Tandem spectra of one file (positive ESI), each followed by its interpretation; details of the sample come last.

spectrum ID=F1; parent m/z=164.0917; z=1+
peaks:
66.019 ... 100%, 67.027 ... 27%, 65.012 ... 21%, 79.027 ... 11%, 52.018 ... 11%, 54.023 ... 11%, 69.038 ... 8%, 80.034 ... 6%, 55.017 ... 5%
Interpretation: The ion is C7H10N5+. A better scan would help confirm this. Some main peaks are unassigned, so the spectrum may be mixed. Retention time: 0.6 min.

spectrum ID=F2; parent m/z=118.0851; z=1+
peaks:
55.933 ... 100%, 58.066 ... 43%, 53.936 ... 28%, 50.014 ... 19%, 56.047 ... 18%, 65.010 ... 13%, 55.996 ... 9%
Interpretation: The ion is C5H12NO2+. A better scan would help confirm this. Some main peaks are unassigned, so the spectrum may be mixed. Retention time: 0.4 min.

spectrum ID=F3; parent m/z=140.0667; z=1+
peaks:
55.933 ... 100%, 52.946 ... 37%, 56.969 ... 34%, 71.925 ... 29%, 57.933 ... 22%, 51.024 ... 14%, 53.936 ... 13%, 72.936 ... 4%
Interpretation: The ion is C5H11NNaO2+. This ion alone may not settle the call. Some main peaks are unassigned, so the spectrum may be mixed. Retention time: 0.6 min.

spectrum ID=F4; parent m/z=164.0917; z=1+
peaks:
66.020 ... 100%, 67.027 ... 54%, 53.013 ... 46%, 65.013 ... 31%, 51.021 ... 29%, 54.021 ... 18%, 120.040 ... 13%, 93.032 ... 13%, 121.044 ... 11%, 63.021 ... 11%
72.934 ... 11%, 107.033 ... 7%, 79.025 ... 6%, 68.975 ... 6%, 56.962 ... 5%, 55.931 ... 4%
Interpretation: [M+H]+ of C7H9N5, probably 6-dimethylaminopurine, CN(C)c1ncnc2nc[nH]c12. Confidence 0.83. Retention time: 0.6 min.
Assigned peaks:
  m/z 51.021 C4H3+
  m/z 53.013 C2HN2+
  m/z 65.013 C3HN2+ (loss of C4H9N3)
Candidates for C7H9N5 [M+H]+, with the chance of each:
  83% 6-dimethylaminopurine, CN(C)c1ncnc2nc[nH]c12
  17% none of these

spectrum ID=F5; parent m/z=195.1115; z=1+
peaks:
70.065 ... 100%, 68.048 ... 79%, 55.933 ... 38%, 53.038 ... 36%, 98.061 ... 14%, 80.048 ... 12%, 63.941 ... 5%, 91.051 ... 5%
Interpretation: Likely O=C1C2CCCN2C(=O)C2CCCN12 or a close isomer (C10H14N2O2, [M+H]+). Confidence 0.71. Retention time: 0.9 min.
Assigned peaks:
  m/z 53.038 C4H5+
  m/z 68.048 C4H6N+
  m/z 70.065 C4H8N+
  m/z 80.048 C5H6N+
  m/z 91.051 C2H7N2O2+
  m/z 98.061 C5H8NO+ (loss of C5H7NO)
Candidates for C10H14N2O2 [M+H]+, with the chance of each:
  71% O=C1C2CCCN2C(=O)C2CCCN12
  5% C=CCC1NC(=O)C2CCCN2C1=O
  24% none of these

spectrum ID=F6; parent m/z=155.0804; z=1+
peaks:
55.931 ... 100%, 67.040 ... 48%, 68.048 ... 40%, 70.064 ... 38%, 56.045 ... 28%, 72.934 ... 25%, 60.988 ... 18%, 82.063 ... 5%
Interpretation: Ion C7H11N2O2+, likely [M+H]+ of C7H10N2O2; structure open. Some main peaks are unassigned, so the spectrum may be mixed. Retention time: 0.6 min.

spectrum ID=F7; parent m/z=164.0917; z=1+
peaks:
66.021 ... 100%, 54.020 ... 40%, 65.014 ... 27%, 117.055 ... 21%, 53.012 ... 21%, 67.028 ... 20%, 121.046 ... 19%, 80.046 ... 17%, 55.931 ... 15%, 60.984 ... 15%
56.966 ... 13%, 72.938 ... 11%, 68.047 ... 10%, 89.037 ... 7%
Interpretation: Tentative composition C7H10N5+. Confidence 0.59. Retention time: 0.6 min.
Assigned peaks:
  m/z 53.012 C2HN2+
  m/z 65.014 C3HN2+ (loss of C4H9N3)
  m/z 67.028 C3H3N2+ (loss of C4H7N3)
Candidates, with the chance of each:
  39% 6-dimethylaminopurine, CN(C)c1ncnc2nc[nH]c12 as [M+H]+
  10% 3,9-dimethyladenine, Cn1cnc2c(N)nc[n+](C)c21 as [M]+
  51% none of these

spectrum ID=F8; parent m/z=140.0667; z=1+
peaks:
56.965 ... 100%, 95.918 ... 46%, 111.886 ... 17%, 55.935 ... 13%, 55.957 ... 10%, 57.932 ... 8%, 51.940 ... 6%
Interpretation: Tentative composition C5H11NNaO2+. This ion alone may not settle the call. Some main peaks are unassigned, so the spectrum may be mixed. Retention time: 0.3 min.

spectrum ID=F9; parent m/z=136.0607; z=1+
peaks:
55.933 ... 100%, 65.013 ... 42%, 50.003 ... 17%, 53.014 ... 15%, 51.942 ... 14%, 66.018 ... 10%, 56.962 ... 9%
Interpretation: Tentative composition C5H6N5+. Some main peaks are unassigned, so the spectrum may be mixed. Retention time: 0.4 min.

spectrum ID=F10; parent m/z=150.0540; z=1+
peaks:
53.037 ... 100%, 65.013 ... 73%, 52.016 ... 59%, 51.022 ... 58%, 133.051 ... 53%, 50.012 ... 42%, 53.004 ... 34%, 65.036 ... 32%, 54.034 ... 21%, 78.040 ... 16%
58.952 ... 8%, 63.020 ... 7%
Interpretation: Ion C8H8NO2+, likely [M+H]+ of C8H7NO2; structure open. Some main peaks are unassigned, so the spectrum may be mixed. Retention time: 0.4 min.

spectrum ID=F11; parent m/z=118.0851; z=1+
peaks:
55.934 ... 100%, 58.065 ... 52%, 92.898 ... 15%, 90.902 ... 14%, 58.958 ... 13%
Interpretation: The ion is C5H12NO2+. Some main peaks are unassigned, so the spectrum may be mixed. Retention time: 0.5 min.

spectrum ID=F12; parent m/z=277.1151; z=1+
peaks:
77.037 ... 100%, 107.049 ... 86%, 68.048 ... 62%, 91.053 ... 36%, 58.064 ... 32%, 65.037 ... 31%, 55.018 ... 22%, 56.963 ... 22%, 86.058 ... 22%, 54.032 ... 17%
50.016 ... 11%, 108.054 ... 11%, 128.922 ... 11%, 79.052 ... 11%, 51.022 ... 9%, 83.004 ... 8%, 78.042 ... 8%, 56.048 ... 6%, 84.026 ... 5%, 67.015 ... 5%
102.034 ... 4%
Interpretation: [M+H]+ of C14H16N2O4; a weak lead is cyclo(3-Hydroxy-Pro-Tyr), O=C1NC(Cc2ccc(O)cc2)C(=O)N2CC(O)CC12 or something close to it. Likely class: Carboxylic acids and derivatives. Confidence 0.62. Retention time: 0.8 min.
Assigned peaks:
  m/z 51.022 C4H3+
  m/z 55.018 C3H3O+
  m/z 56.048 C3H6N+
  m/z 58.064 C3H8N+
  m/z 65.037 C5H5+
  m/z 68.048 C4H6N+
  m/z 77.037 C6H5+
  m/z 86.058 C4H8NO+
  m/z 91.053 C7H7+
  m/z 102.034 C7H4N+
  m/z 107.049 C7H7O+
Candidates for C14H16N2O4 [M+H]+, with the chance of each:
  62% cyclo(3-Hydroxy-Pro-Tyr), O=C1NC(Cc2ccc(O)cc2)C(=O)N2CC(O)CC12
  38% none of these

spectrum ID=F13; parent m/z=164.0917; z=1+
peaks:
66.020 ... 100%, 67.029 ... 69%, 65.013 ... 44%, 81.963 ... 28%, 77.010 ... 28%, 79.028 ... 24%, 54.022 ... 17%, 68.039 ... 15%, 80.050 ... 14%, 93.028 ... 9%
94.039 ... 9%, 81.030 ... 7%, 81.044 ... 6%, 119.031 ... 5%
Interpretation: [M+H]+ of C7H9N5, probably 6-dimethylaminopurine, CN(C)c1ncnc2nc[nH]c12. Confidence 0.84. Retention time: 0.6 min.
Assigned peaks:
  m/z 65.013 C3HN2+ (loss of C4H9N3)
  m/z 67.029 C3H3N2+ (loss of C4H7N3)
  m/z 79.028 C4H3N2+ (loss of C3H7N3)
  m/z 80.050 C5H6N+ (loss of C2H4N4)
  m/z 81.044 C4H5N2+ (loss of C3H5N3)
  m/z 94.039 C4H4N3+ (loss of C3H6N2)
Candidates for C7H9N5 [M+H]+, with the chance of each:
  84% 6-dimethylaminopurine, CN(C)c1ncnc2nc[nH]c12
  16% none of these

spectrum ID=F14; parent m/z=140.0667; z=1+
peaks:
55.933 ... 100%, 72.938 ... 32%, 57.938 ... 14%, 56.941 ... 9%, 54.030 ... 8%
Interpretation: Reads as inorganic or metal-containing ion. Confidence 0.80. Retention time: 0.5 min.

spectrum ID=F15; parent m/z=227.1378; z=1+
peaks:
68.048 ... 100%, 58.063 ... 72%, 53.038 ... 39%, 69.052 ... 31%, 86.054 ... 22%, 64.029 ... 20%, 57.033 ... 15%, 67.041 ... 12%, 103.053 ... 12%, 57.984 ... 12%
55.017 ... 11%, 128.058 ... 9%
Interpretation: Ion C11H19N2O3+, likely [M+H]+ of C11H18N2O3; structure open. Likely class: Carboxylic acids and derivatives. A better scan would help confirm this. Confidence 0.91. Retention time: 1.0 min.
Assigned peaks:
  m/z 53.038 C4H5+
  m/z 55.017 C3H3O+
  m/z 57.033 C3H5O+
  m/z 58.063 C3H8N+
  m/z 68.048 C4H6N+
  m/z 103.053 C8H7+
Candidates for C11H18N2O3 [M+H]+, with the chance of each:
  7% cyclo(L-Leu-L-4-Hyp), CC(C)CC1NC(=O)C2CC(O)CN2C1=O
  3% CC(C)CC1NC(=O)C2C(O)CCN2C1=O
  90% none of these

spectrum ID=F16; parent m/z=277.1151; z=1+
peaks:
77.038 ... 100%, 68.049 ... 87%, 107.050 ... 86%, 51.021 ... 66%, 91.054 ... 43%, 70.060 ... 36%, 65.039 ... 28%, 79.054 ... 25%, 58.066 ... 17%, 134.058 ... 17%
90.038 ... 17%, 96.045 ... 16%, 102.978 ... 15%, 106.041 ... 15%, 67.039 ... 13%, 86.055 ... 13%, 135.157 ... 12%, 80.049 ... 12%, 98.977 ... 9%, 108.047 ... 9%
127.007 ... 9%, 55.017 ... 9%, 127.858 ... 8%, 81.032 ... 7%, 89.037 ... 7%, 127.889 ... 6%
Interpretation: [M+H]+ of C14H16N2O4; a weak lead is cyclo(3-Hydroxy-Pro-Tyr), O=C1NC(Cc2ccc(O)cc2)C(=O)N2CC(O)CC12 or something close to it. Likely class: Carboxylic acids and derivatives. Confidence 0.60. Retention time: 0.7 min.
Assigned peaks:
  m/z 51.021 C4H3+
  m/z 55.017 C3H3O+
  m/z 58.066 C3H8N+
  m/z 65.039 C5H5+
  m/z 68.049 C4H6N+
  m/z 77.038 C6H5+
  m/z 79.054 C6H7+
  m/z 80.049 C5H6N+
  m/z 81.032 C5H5O+
  m/z 89.037 C7H5+
  m/z 91.054 C7H7+
  m/z 96.045 C5H6NO+
  m/z 107.050 C7H7O+
  m/z 134.058 C8H8NO+
Candidates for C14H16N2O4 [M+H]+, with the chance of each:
  60% cyclo(3-Hydroxy-Pro-Tyr), O=C1NC(Cc2ccc(O)cc2)C(=O)N2CC(O)CC12
  40% none of these

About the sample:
Sample origin: Antarctic bacteria
Instrument: Agilent QTOF
Sample: medium: CGA
Dataset: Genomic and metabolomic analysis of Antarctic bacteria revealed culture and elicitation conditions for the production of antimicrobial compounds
